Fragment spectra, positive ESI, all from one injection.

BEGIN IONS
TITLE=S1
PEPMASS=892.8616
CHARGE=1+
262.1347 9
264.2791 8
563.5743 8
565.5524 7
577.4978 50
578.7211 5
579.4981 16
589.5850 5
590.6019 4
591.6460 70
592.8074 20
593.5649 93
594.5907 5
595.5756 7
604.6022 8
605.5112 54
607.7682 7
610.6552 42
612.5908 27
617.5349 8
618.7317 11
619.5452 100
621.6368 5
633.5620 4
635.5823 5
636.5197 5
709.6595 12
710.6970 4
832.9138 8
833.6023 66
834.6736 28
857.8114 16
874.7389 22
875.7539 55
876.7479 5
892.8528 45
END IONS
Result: Ion formula probably C57H114NO5+. This scan alone may not settle the call. Some main peaks are unassigned, so the spectrum may be mixed. Eluted at 4388 s.

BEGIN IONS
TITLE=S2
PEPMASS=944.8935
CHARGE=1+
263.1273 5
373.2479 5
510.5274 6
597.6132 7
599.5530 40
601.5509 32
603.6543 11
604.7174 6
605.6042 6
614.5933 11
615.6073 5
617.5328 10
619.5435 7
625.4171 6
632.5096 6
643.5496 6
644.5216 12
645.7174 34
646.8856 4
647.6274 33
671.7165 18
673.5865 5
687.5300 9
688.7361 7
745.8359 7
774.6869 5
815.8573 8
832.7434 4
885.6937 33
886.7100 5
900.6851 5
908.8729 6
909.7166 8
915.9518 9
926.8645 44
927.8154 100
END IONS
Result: Ion formula probably C61H118NO5+. Eluted at 4391 s.

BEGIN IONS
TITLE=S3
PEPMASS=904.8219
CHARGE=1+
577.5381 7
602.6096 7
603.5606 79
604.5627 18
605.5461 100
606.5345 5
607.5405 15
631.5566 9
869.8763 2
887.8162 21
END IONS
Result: Ion formula C57H110NO6+; adduct and structure open. This scan alone may not settle the call. Eluted at 4393 s.

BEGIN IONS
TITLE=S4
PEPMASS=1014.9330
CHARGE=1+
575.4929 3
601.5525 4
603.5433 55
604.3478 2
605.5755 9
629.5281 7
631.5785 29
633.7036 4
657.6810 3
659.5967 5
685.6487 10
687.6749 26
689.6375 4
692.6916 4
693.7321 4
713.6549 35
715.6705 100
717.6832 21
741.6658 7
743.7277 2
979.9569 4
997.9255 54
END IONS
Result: Ion formula C65H124NO6+; adduct and structure open. This scan alone may not settle the call. Eluted at 4394 s.

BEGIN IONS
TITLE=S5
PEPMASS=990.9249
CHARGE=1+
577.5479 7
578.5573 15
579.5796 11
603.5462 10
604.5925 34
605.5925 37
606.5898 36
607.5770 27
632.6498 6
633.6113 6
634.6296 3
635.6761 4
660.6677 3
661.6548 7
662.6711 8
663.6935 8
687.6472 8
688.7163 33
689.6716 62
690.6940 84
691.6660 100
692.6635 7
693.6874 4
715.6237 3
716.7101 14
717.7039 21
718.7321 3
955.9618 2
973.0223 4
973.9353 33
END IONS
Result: Ion formula C63H122NO6+; adduct and structure open. The selected precursor is its M+2 isotope peak. Eluted at 4395 s.

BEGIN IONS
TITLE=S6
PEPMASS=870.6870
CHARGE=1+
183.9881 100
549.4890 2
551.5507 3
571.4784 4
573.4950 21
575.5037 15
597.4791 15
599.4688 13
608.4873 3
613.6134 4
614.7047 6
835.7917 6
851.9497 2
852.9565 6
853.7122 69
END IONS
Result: Ion formula probably C50H97NO8P+. Eluted at 4397 s.

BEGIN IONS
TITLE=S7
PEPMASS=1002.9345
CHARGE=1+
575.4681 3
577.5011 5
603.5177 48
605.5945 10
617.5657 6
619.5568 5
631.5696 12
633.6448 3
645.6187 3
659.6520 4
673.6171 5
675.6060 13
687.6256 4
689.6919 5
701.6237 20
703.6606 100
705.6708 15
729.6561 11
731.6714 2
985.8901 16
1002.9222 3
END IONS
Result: Ion formula C64H124NO6+; adduct and structure open. Eluted at 4411 s.

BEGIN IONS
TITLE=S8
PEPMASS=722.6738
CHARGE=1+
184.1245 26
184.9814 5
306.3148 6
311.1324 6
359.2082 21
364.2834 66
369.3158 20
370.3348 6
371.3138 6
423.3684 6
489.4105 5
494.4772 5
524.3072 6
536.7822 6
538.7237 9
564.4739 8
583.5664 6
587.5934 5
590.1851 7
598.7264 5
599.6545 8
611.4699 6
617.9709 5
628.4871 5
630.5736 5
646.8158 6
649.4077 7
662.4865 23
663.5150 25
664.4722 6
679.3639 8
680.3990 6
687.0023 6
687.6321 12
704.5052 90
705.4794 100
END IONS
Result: Ion formula probably C49H88NO2+. This scan alone may not settle the call. Some main peaks are unassigned, so the spectrum may be mixed. Eluted at 4416 s.

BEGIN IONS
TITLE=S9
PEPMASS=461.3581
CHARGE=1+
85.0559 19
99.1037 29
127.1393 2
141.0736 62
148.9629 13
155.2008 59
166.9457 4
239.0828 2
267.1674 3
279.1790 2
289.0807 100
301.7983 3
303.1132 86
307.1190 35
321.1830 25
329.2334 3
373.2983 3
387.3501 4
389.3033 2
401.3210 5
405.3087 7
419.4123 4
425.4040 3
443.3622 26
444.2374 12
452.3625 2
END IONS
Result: Ion formula probably C29H49O4+. This scan alone may not settle the call. Some main peaks are unassigned, so the spectrum may be mixed. Eluted at 4417 s.

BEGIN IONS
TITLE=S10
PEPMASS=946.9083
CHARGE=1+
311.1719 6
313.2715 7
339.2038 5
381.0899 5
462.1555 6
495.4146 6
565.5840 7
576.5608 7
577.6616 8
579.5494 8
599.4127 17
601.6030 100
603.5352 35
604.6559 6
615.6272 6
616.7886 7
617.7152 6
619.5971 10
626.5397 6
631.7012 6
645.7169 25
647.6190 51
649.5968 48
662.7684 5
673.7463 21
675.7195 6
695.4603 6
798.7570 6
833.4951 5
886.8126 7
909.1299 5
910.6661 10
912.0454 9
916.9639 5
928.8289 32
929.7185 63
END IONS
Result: Ion formula probably C61H120NO5+. Eluted at 4420 s.

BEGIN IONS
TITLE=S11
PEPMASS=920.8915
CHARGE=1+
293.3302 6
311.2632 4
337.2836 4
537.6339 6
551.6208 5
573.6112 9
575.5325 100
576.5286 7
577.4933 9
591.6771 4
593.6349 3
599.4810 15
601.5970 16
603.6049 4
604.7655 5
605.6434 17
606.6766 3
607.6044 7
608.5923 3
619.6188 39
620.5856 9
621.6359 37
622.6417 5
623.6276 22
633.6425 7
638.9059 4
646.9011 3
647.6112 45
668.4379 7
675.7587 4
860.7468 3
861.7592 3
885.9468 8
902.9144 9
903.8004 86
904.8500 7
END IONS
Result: Ion formula probably C59H118NO5+. This scan alone may not settle the call. Some main peaks are unassigned, so the spectrum may be mixed. Eluted at 4421 s.

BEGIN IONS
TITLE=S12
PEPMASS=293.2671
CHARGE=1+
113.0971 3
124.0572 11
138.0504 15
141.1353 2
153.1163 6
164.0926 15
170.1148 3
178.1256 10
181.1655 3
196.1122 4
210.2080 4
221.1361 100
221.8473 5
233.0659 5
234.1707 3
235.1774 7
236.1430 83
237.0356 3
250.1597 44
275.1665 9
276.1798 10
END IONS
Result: Ion formula C17H33N4+; adduct and structure open. This scan alone may not settle the call. Some main peaks are unassigned, so the spectrum may be mixed. Eluted at 4426 s.

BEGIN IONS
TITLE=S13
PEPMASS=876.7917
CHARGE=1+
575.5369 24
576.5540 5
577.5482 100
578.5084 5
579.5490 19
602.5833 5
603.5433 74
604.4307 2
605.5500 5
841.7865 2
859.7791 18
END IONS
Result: Ion formula probably C55H106NO6+. This scan alone may not settle the call. Eluted at 4428 s.

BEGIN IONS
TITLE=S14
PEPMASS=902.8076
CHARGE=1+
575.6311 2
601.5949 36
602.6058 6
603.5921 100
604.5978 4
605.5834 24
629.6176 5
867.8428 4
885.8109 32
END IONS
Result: Ion formula probably C57H108NO6+. Confidence 0.57. Eluted at 4433 s.
Peaks: 885.8109 = C57H107NO5+• | 629.6176 = C43H81O2+ | 605.5834 = C40H77O3+

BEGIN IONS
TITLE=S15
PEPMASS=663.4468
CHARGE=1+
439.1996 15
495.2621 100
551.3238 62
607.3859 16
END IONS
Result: Likely Tris(2,4-di-tert-butylphenyl)phosphate, CC(C)(C)c1ccc(OP(=O)(Oc2ccc(C(C)(C)C)cc2C(C)(C)C)Oc2ccc(C(C)(C)C)cc2C(C)(C)C)c(C(C)(C)C)c1 or a close isomer (C42H63O4P, [M+H]+). Confidence 0.75. Eluted at 4437 s.
Peaks: 607.3859 = C38H56O4P+ | 551.3238 = C34H48O4P+ | 495.2621 = C30H40O4P+ | 439.1996 = C26H32O4P+
Ranked candidates for C42H63O4P [M+H]+: Tris(2,4-di-tert-butylphenyl)phosphate, CC(C)(C)c1ccc(OP(=O)(Oc2ccc(C(C)(C)C)cc2C(C)(C)C)Oc2ccc(C(C)(C)C)cc2C(C)(C)C)c(C(C)(C)C)c1: 0.40 | tris(3,5-ditert-butylphenyl) phosphate, CC(C)(C)c1cc(OP(=O)(Oc2cc(C(C)(C)C)cc(C(C)(C)C)c2)Oc2cc(C(C)(C)C)cc(C(C)(C)C)c2)cc(C(C)(C)C)c1: 0.04 | not listed: 0.56

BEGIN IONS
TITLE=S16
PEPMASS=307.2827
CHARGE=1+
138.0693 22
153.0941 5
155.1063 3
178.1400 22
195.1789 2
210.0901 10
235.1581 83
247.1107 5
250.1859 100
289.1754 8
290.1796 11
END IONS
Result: Ion formula C18H35N4+; adduct and structure open. This scan alone may not settle the call. Some main peaks are unassigned, so the spectrum may be mixed. Eluted at 4440 s.

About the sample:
Source: Mus musculus
Study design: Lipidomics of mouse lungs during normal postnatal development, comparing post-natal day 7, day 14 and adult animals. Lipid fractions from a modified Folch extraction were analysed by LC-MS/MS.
Material: lung
Strain: C57BL/6J
Method: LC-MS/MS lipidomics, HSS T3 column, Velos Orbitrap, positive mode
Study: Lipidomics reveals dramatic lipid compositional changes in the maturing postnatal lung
